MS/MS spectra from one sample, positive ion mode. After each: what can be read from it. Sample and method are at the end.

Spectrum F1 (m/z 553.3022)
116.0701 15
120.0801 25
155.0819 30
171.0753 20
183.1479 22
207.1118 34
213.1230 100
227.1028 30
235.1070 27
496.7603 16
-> Low-mass fragments fit 120.0801 C8H10N+, 116.0701 C5H10NO2+. Eluted at 2.7 min.

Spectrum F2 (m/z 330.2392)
72.0807 72 C4H10N+
86.0968 38 C5H12N+
110.0707 15 C5H8N3+
120.0804 18 C8H10N+
128.1088 13
171.1492 100 C9H19N2O+
172.1513 8
173.1280 58 C8H17N2O2+
199.1425 9
231.1694 26 C11H23N2O3+ (C5H9NO lost)
-> Best ion formula, uncertain: C16H32N3O4+. This scan alone may not settle the call. Eluted at 2.8 min.
Possible structures for C16H31N3O4 [M+H]+ (probability): Leu-Val-Val, CC(C)CC(N)C(=O)NC(C(=O)NC(C(=O)O)C(C)C)C(C)C: 6% | Ile-Val-Val, CCC(C)C(N)C(=O)NC(C(=O)NC(C(=O)O)C(C)C)C(C)C: 3% | Val-Ile-Val, CCC(C)C(NC(=O)C(N)C(C)C)C(=O)NC(C(=O)O)C(C)C: 3% | none of these: 88%

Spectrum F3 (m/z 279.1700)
86.0960 7 C5H12N+
103.0556 11
104.0571 3
110.0694 8
120.0805 100 C8H10N+
121.0831 16
136.0749 4 C8H10NO+
170.0632 4
178.0616 4
180.1038 6
-> Tentatively 2-[[(2S)-2-amino-3-phenylpropanoyl]amino]hexanoic acid, CCCCC(NC(=O)C(N)Cc1ccccc1)C(=O)O or a related isomer (C15H22N2O3, [M+H]+). Eluted at 2.7 min.

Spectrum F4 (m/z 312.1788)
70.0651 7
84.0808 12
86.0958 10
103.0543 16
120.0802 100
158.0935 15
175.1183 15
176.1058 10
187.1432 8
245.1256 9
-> Low-mass fragments fit 120.0802 C8H10N+, 103.0543 C8H7+, 86.0958 C5H12N+, 84.0808 C5H10N+, 70.0651 C4H8N+. Eluted at 2.6 min.

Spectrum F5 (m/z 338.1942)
120.0802 100 C8H10N+
129.1025 32
130.0650 43 C9H8N+
130.0859 44 C6H12NO2+
141.1018 60
147.1128 57
169.0977 69
172.0748 32 C11H10NO+
175.0861 47
200.0701 35
-> Best ion formula, uncertain: C16H29NNaO5+. This ion alone may not settle the call. Eluted at 2.7 min.

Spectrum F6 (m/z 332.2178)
70.0669 8
86.0964 43 C5H12N+
110.0695 9
120.0797 6 C8H10N+
128.1076 18 C7H14NO+
129.1094 10
149.0624 6
173.1283 100 C8H17N2O2+
174.1322 9
177.0548 6 C10H9O3+
-> Likely formula C15H29N3O5 ([M+H]+, ion C15H30N3O5+). This scan alone may not settle the call. Eluted at 2.9 min.
Possible structures for C15H29N3O5 [M+H]+ (probability): Thr-Val-Ile, CCC(C)C(NC(=O)C(NC(=O)C(N)C(C)O)C(C)C)C(=O)O: 8% | Thr-Val-Leu, CC(C)CC(NC(=O)C(NC(=O)C(N)C(C)O)C(C)C)C(=O)O: 4% | none of these: 88%

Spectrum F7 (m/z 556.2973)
70.0653 8 C4H8N+
171.0761 15 C7H11N2O3+
173.1292 8
183.1496 13 C10H19N2O+
209.0933 22
213.1234 100 C10H17N2O3+
214.1266 12
227.1028 35 C10H15N2O4+
316.1890 7
353.2199 9
-> Best ion formula, uncertain: C25H42N5O9+. Eluted at 2.7 min.

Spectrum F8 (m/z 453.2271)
85.0295 33
126.0214 35 C2H8NO3S+
139.1118 27 C9H15O+
144.1004 20
185.1174 32 C10H17O3+
203.1259 16
274.1113 22 C12H20NO4S+
328.2114 100 C17H30NO5+
329.2159 22
453.2250 67
-> Likely formula C19H36N2O8S ([M+H]+, ion C19H37N2O8S+). Eluted at 3.0 min.
Possible structures for C19H36N2O8S [M+H]+ (probability): C[N+](C)(C)CC(CC(=O)[O-])OC(=O)CCCCCCCCC(=O)NCCS(=O)(=O)O (in silico): 21% | none of these: 79%

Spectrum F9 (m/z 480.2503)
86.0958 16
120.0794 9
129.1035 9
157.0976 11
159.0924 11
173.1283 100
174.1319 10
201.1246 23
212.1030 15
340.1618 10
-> Low-mass fragments fit 173.1283 C8H17N2O2+, 86.0958 C5H12N+. Eluted at 2.9 min.

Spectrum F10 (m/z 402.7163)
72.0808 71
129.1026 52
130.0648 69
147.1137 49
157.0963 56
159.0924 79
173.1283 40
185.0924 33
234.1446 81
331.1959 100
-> Low-mass fragments fit 173.1283 C8H17N2O2+, 130.0648 C9H8N+, 129.1026 C6H13N2O+, 72.0808 C4H10N+. Eluted at 2.6 min.

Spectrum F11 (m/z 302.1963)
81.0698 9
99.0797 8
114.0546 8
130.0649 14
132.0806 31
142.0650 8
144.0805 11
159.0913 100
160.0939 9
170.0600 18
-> Best ion formula, uncertain: C15H28NO5+. This scan alone may not settle the call. Much of the strong signal is not assigned to this ion. Eluted at 2.8 min.

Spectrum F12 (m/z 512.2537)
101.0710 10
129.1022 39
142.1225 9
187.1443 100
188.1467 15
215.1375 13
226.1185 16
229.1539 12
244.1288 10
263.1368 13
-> Low-mass fragments fit 142.1225 C8H16NO+, 129.1022 C6H13N2O+, 101.0710 C4H9N2O+. Eluted at 2.9 min.

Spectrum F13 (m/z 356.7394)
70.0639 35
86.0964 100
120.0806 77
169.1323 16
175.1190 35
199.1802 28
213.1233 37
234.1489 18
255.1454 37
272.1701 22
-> Low-mass fragments fit 120.0806 C8H10N+, 86.0964 C5H12N+. Eluted at 3.0 min.

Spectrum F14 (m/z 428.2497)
70.0661 13
86.0963 21 C5H12N+
116.0689 27
129.1020 100 C6H13N2O+
157.0962 57 C7H13N2O2+
158.0953 13 C11H12N+
173.0922 15 C7H13N2O3+
213.1219 36 C8H15N5O2+•
214.1214 47 C14H16NO+
285.1884 13
-> Tentatively CC(C)C(NC(=O)CN)C(=O)NCC(=O)NC(C(=O)N1CCCC1C(=O)O)C(C)C or a related isomer (C19H33N5O6, [M+H]+). Class: Polypeptides. Eluted at 2.6 min.
Possible structures for C19H33N5O6 [M+H]+ (probability): CC(C)C(NC(=O)CN)C(=O)NCC(=O)NC(C(=O)N1CCCC1C(=O)O)C(C)C: 57% | none of these: 43%

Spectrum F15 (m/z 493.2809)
70.0643 10 C4H8N+
155.1177 26 C8H15N2O+
229.2032 23
251.0691 23 C16H11O3+
265.0858 90 C17H13O3+
266.0894 11
450.2389 10 C26H32N3O4+ (C2H5N lost)
464.2533 15 C27H34N3O4+ (CH3N lost)
476.2565 10
493.2807 100 precursor
-> Tentatively O=C1CC2NCCCNCCCCN(CCCN1)C(=O)C1c3c(cccc32)OC1c1ccc(O)cc1 or a related isomer (C28H36N4O4, [M+H]+). Eluted at 3.0 min.
Possible structures for C28H36N4O4 [M+H]+ (probability): O=C1C2c3cc(ccc3OC2c2ccc(O)cc2)C2CC(O)=NCCCN1CCCCNCCCN2: 27% | O=C1CC2NCCCNCCCCN(CCCN1)C(=O)C=Cc1ccc(O)c(c1)Oc1ccc2cc1: 15% | O=C1CC2NCCCNCCCCN(CCCN1)C(=O)C1c3c(cccc32)OC1c1ccc(O)cc1: 14% | none of these: 44%

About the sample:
Organism: Acinonyx jubatus
Mass spectrometer: maXis
Method: C18 UHPLC, maXis Q-TOF, positive mode
Material: feces
Extract: 50% methanol
Treatment: beef-only diet
Study: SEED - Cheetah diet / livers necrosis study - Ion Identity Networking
Keywords: cheetah, liver, diet, food, fecal
